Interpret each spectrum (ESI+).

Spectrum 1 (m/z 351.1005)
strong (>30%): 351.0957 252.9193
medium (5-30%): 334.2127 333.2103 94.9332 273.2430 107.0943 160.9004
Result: Best ion formula, uncertain: C16H19N2O5S+. tR 0.5 min.

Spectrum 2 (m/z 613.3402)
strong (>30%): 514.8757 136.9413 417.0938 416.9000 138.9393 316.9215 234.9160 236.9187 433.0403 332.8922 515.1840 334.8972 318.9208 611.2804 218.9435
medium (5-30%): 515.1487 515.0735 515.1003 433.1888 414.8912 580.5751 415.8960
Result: Best ion formula, uncertain: C26H54NaO14+. Another ion of the same compound would help confirm this. tR 0.4 min.

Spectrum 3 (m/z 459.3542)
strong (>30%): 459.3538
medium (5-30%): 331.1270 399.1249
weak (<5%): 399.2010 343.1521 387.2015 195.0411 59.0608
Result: Best ion formula, uncertain: C26H48N2NaO3+. Another ion of the same compound would help confirm this. tR 0.9 min.

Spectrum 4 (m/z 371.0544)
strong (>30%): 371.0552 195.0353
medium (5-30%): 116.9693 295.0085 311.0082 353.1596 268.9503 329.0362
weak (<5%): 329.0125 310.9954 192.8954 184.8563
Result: Likely metal adduct ion. Estimated probability 0.78. tR 0.5 min.

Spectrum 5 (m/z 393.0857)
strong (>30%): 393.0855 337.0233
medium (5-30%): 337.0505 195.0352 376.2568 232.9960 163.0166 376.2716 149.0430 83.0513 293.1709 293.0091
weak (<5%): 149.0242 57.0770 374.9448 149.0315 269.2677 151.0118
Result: Losses from the precursor: C4H8 to 337.0233. Tentative formulas, best first: C16H17N4O6S+ (score 0.49, explains 65%). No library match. tR 1.0 min.

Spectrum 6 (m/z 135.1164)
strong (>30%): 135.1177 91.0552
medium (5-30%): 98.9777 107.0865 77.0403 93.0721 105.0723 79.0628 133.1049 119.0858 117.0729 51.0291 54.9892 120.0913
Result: Composition C10H15+; not identified further. tR 0.8 min.

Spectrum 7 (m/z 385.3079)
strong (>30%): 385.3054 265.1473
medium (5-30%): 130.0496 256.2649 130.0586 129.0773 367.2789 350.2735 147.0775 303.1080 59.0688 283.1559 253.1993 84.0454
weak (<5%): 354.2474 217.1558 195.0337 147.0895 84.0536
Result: Best ion formula, uncertain: C21H41N2O4+. This scan alone may not settle the call. tR 1.0 min.

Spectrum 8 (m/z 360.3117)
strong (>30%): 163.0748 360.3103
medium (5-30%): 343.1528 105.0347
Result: Tentative formulas, best first: C20H42NO4+ (score 0.27, explains 43%). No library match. tR 1.0 min.

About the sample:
Species named by the depositors: Homo sapiens/Rattus norvegicus
Method: QTOF positive mode
Title: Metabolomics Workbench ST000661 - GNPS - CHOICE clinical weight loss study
